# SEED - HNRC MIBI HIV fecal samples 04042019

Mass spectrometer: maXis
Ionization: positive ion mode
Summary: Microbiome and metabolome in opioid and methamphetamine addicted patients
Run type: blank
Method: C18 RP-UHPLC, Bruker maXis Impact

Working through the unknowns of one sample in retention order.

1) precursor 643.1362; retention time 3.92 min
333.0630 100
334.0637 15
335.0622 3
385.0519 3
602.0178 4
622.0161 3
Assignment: Ion formula probably C24H28N8NaO8S2+.

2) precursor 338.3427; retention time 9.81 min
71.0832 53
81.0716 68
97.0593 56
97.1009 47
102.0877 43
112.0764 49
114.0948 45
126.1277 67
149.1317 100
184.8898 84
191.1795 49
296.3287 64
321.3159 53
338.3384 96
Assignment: Ion formula probably C22H44NO+.

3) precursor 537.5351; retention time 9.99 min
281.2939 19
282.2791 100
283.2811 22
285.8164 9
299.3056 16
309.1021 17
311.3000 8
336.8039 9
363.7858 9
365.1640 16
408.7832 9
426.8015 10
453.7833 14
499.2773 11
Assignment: Ion C34H69N2O2+, likely [M+H]+ of C34H68N2O2; structure open.
Possible structures for C34H68N2O2 [M+H]+ (probability): N-[2-(hexadecanoylamino)ethyl]hexadecanamide, CCCCCCCCCCCCCCCC(=O)NCCNC(=O)CCCCCCCCCCCCCCC (21%); something else (79%)
Fragment ions: 281.2939: C18H37N2+; 282.2791: C18H36NO+; 299.3056: C18H39N2O+

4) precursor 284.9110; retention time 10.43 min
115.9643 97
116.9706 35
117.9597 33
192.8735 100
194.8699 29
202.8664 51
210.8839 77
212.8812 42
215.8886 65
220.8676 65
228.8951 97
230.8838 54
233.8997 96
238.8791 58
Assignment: Likely inorganic or metal-containing ion.

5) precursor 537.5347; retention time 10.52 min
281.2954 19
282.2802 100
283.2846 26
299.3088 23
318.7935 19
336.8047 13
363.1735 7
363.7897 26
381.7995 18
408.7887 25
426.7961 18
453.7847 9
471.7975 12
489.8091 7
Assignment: Tentatively N-[2-(hexadecanoylamino)ethyl]hexadecanamide, CCCCCCCCCCCCCCCC(=O)NCCNC(=O)CCCCCCCCCCCCCCC or a related isomer (C34H68N2O2, [M+H]+). Much of the strong signal is not assigned to this ion.

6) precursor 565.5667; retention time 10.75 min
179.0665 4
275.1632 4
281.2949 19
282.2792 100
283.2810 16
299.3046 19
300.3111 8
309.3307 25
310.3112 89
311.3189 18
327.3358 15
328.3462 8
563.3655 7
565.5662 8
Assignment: [M+H]+ of C36H72N2O2; probably N-[2-(hexadecanoylamino)ethyl]octadecanamide, CCCCCCCCCCCCCCCCCC(=O)NCCNC(=O)CCCCCCCCCCCCCCC or a near isomer.
Possible structures for C36H72N2O2 [M+H]+ (probability): N-[2-(hexadecanoylamino)ethyl]octadecanamide, CCCCCCCCCCCCCCCCCC(=O)NCCNC(=O)CCCCCCCCCCCCCCC (72%); something else (28%)
Fragment ions: 281.2949: C18H37N2+; 282.2792: C18H36NO+; 299.3046: C18H39N2O+; 310.3112: C20H40NO+; 327.3358: C20H43N2O+; 565.5662: C36H73N2O2+ precursor

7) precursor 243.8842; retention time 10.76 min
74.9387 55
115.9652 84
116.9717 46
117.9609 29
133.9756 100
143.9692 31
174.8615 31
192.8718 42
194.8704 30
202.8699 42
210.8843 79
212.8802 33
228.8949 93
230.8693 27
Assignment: Likely inorganic or metal-containing ion.

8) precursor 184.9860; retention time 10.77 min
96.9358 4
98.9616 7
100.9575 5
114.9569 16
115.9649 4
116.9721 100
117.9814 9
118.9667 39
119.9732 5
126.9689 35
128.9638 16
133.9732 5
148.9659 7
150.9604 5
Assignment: Likely inorganic or metal-containing ion.
